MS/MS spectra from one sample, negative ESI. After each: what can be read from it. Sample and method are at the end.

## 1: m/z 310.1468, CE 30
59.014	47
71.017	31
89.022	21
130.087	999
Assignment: Ion formula probably C12H24NO8-. Retention 4.3 min.
Peaks:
m/z 130.087 C6H12NO2-
m/z 59.014 C2H3O2-

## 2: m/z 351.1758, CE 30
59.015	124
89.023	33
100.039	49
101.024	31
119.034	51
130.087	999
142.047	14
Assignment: Ion formula probably C14H27N2O8-. Retention 4.3 min.
Peaks:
m/z 130.087 C6H12NO2-
m/z 119.034 C4H7O4-
m/z 100.039 C4H6NO2-
m/z 59.015 C2H3O2-

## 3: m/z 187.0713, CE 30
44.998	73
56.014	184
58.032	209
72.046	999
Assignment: Likely formula C7H12N2O4 ([M-H]-, ion C7H11N2O4-). A better scan would help confirm this. Retention 4.4 min.
Peaks:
m/z 72.046 C3H6NO-
m/z 56.014 C2H2NO-
m/z 44.998 CHO2-

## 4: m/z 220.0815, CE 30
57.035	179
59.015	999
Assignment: Likely formula C8H15NO6 ([M-H]-, ion C8H14NO6-). A better scan would help confirm this. Retention 4.4 min.
Possible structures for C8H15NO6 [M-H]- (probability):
N-Acetyl-D-Mannosamine, CC(=O)NC(C=O)C(O)C(O)C(O)CO 22%
N-acetylglucosamine, CC(=O)NC1C(O)OC(CO)C(O)C1O 3%
not listed 75%
Peaks:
m/z 59.015 C2H3O2-
m/z 57.035 C3H5O-

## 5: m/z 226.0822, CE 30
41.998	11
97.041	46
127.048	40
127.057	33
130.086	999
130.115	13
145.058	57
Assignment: Ranked ion formulas (unconfirmed): C9H12N3O4- (score 0.73, explains 64%). The first would be C9H13N3O4 as [M-H]-. Under C9H12N3O4-: fragment formulas: 130.086 C6H12NO2-, 97.041 C4H5N2O-. Retention 4.4 min.

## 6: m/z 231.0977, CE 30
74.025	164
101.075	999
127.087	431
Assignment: Ion formula probably C9H15N2O5-. Some main peaks are unassigned, so the spectrum may be mixed. Retention 4.4 min.

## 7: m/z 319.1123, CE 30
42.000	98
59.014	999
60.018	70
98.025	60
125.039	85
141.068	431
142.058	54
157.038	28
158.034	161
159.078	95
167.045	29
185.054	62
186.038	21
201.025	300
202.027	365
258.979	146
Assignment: Ranked ion formulas (unconfirmed): C12H19N2O8- (score 0.25, explains 85%). By mass alone: 98.025 C4H4NO2-, 59.014 C2H3O2-. Retention 4.4 min.

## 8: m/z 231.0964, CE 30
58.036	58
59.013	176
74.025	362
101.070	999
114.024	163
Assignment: Likely formula C9H16N2O5 ([M-H]-, ion C9H15N2O5-). A better scan would help confirm this. Retention 4.4 min.
Peaks:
m/z 101.070 C4H9N2O-
m/z 74.025 C2H4NO2-
m/z 59.013 C2H3O2-

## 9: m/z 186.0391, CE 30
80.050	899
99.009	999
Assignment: Ion formula probably C7H8NO5-. A better scan would help confirm this. Retention 4.4 min.
Peaks:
m/z 99.009 C4H3O3- loss of C3H5NO2
m/z 80.050 C5H6N-

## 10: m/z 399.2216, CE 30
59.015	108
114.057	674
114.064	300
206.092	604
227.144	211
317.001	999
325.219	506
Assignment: Composition C18H31N4O6-; not identified further. A better scan would help confirm this. The spectrum may be mixed. Retention 4.4 min.

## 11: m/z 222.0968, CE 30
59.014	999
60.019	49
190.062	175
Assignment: Composition C8H16NO6-; not identified further. A better scan would help confirm this. Retention 4.4 min.
Peaks:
m/z 59.014 C2H3O2-

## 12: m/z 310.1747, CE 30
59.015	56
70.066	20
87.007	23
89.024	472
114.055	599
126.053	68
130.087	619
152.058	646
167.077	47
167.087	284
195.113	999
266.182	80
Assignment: Likely Val-pro-pro, CC(C)C(N)C(=O)N1CCCC1C(=O)N1CCCC1C(=O)O or a close isomer (C15H25N3O4, [M-H]-). Retention 4.4 min.
Possible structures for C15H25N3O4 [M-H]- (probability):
Pro-Val-Pro, CC(C)C(NC(=O)C1CCCN1)C(=O)N1CCCC1C(=O)O 30%
Val-pro-pro, CC(C)C(N)C(=O)N1CCCC1C(=O)N1CCCC1C(=O)O 23%
not listed 47%
Peaks:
m/z 195.113 C10H15N2O2-
m/z 167.087 C13H11-
m/z 130.087 C6H12NO2-
m/z 114.055 C5H8NO2-
m/z 89.024 C3H5O3-
m/z 59.015 C2H3O2-

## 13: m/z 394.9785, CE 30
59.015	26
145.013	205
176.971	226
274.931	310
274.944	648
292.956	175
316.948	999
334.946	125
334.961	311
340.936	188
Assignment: Likely inorganic or metal-containing ion. Retention 4.5 min.

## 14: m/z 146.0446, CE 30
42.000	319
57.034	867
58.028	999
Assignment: Likely formula C5H9NO4 ([M-H]-, ion C5H8NO4-). Retention 4.5 min.
Possible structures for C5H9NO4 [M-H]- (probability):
N-acetylserine, CC(=O)NC(CO)C(=O)O 13%
CC(=O)NC(C=O)C(O)O (in silico) 10%
not listed 77%
Peaks:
m/z 58.028 C2H4NO- loss of C3H4O3
m/z 57.034 C3H5O- loss of C2H3NO3
m/z 42.000 CNO-

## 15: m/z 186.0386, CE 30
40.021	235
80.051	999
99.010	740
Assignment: Ion formula probably C7H8NO5-. A better scan would help confirm this. Retention 4.5 min.
Peaks:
m/z 99.010 C4H3O3- loss of C3H5NO2
m/z 80.051 C5H6N-
m/z 40.021 C2H2N-

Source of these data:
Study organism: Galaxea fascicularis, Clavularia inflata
Mass spectrometer: ABI Sciex 6600 TripleTOF
Study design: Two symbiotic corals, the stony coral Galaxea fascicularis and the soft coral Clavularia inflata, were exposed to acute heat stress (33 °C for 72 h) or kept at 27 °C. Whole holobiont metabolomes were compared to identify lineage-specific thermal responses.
Method: HILIC, negative mode
Treatment: control (27 °C)
Material: whole coral holobiont
Time: 72 h
This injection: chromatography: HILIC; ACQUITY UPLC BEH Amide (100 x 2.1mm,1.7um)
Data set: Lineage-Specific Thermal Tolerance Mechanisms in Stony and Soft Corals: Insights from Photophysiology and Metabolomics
